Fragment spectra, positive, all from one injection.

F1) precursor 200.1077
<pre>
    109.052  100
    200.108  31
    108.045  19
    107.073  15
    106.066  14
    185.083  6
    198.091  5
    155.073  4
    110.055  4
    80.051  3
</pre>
Tentatively 3-(4-methylanilino)phenol, Cc1ccc(Nc2cccc(O)c2)cc1 or a related isomer (C13H13NO, [M+H]+). Class: Benzene and substituted derivatives. Estimated probability 0.50. Eluted at 336 s.

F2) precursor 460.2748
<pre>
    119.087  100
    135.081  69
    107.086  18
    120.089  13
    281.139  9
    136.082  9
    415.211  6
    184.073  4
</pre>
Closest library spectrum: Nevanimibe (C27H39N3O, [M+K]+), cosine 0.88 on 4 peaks; too weak to name it. Formula: undetermined. Low-mass fragments fit 135.081 C9H11O+, 119.087 C9H11+, 107.086 C8H11+. Eluted at 378 s.

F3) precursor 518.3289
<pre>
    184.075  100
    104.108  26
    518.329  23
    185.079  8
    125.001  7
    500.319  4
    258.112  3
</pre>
Likely formula C26H48NO7P ([M+H]+, ion C26H49NO7P+). Class: Glycerophospholipids. Estimated probability 0.88. Eluted at 391 s.

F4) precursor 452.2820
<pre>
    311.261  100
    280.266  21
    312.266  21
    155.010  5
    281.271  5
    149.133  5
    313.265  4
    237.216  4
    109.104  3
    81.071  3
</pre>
Tentatively the lipid LPE 16:1 (C21H42NO7P, [M+H]+). Estimated probability 0.55. Eluted at 393 s.

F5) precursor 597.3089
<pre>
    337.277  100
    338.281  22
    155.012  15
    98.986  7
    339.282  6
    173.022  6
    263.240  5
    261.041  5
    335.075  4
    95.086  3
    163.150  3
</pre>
Tentatively the lipid LPI 18:2 (C27H49O12P, [M+H]+). Estimated probability 0.67. Eluted at 395 s.

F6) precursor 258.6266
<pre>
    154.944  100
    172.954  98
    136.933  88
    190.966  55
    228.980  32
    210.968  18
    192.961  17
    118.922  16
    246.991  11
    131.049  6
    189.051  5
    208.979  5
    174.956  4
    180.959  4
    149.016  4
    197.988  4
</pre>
Likely inorganic or metal-containing ion. Estimated probability 0.80. Eluted at 407 s.

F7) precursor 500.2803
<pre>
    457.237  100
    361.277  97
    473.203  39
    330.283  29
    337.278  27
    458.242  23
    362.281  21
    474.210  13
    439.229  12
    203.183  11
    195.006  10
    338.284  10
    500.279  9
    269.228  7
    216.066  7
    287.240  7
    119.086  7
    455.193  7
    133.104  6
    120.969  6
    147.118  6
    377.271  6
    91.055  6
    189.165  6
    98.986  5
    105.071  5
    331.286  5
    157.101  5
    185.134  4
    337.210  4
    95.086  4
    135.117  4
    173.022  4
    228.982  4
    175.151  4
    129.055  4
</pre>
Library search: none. Formula: undetermined. Low-mass fragments fit 147.118 C11H15+, 119.086 C9H11+, 91.055 C7H7+. Eluted at 407 s.

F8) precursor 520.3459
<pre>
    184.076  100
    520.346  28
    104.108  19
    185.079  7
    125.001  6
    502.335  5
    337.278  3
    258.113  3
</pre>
Likely formula C26H50NO7P ([M+H]+, ion C26H51NO7P+). Class: Glycerophospholipids. Estimated probability 0.98. Eluted at 408 s.

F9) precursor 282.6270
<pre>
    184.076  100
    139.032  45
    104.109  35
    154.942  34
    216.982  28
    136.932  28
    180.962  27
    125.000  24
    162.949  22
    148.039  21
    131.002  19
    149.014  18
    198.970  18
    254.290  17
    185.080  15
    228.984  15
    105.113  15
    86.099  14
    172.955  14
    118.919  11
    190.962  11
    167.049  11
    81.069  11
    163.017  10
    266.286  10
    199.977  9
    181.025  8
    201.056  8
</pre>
Likely inorganic or metal-containing ion. Estimated probability 0.80. Eluted at 409 s.

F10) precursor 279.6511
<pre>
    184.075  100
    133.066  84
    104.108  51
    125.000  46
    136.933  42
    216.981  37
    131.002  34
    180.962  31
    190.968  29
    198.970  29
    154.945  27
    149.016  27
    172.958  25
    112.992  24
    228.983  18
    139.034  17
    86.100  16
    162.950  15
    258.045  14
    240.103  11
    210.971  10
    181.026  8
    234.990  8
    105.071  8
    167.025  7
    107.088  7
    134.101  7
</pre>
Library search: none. Formula: undetermined. Eluted at 410 s.

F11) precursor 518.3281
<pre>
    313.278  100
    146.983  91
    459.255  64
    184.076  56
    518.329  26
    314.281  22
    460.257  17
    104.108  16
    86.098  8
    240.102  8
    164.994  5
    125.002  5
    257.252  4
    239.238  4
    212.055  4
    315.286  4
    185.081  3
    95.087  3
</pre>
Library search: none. Formula: undetermined. Precursor loses C3H9N to 459.255. Low-mass fragments fit 104.108 C5H14NO+. Often a marker: 104.108 (choline); isomers are possible. Eluted at 415 s.

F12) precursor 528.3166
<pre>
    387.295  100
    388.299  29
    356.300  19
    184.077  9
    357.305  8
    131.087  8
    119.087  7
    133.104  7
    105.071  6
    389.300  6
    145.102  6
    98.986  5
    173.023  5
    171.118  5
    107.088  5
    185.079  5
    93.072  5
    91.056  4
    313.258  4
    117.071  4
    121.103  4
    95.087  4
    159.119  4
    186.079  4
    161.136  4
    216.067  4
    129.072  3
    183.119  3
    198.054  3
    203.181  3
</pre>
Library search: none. Formula: undetermined. Precursor loses C2H8NO4P to 387.295. Low-mass fragments fit 145.102 C11H13+, 119.087 C9H11+, 105.071 C8H9+. Eluted at 426 s.

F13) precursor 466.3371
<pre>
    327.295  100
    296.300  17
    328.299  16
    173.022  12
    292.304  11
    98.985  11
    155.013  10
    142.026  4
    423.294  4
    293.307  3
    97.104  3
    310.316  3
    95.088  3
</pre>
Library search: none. Tentative formulas, best first: C27H48NO3S+ (score 0.09, explains 56%). Eluted at 437 s.

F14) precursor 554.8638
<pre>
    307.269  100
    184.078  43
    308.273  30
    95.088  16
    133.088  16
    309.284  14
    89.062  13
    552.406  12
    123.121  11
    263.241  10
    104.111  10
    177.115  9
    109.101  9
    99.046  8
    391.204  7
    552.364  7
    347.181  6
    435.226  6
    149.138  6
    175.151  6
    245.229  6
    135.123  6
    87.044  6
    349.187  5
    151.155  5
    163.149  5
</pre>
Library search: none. Formula: undetermined. Low-mass fragments fit 109.101 C8H13+, 87.044 C4H7O2+. Eluted at 503 s.

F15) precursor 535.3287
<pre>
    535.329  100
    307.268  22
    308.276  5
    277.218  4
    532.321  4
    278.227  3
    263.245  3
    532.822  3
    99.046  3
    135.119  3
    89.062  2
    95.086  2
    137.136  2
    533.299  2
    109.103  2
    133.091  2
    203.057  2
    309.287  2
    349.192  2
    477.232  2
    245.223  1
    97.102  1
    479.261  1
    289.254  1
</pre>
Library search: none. Formula: undetermined. Low-mass fragments fit 97.102 C7H13+, 95.086 C7H11+. Eluted at 504 s.

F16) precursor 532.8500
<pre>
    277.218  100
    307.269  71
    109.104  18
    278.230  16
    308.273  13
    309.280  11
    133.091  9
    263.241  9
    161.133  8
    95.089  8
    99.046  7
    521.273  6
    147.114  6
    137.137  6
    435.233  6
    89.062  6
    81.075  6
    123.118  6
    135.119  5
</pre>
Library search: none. Formula: undetermined. Low-mass fragments fit 161.133 C12H17+, 123.118 C9H15+. Eluted at 504 s.

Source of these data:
Source given for the study: food metagenome
Acquired on: maXis
Study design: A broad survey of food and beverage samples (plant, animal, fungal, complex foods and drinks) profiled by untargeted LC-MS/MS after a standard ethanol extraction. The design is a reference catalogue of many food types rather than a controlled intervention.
Material: Custard
Method: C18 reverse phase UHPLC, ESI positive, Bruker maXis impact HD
Food category: food_source_complex
Setting: solid material, frozen
Extract: ethanol-water (19:1)
Dataset: GFOP - Food - Beverage - Data set 1
